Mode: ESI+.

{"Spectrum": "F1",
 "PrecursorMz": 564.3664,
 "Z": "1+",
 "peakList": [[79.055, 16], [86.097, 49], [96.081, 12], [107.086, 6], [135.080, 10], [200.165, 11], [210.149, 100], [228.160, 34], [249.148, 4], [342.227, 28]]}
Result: Tentative formulas, best first: C28H55NO8P+ 0.42. Fragments with one fitting formula: 107.086 C8H11+, 96.081 C6H10N+, 86.097 C5H12N+. Commonly read as 86.097 (leucine or isoleucine immonium), though other structures fit. Eluted at 10.4 min.

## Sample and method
Source given for the study: environmental samples
Instrument: Q Exactive
Preparation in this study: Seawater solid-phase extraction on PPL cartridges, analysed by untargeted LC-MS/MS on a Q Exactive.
Material: coastal sea water DOM
Extract: PPL solid-phase extraction
Study: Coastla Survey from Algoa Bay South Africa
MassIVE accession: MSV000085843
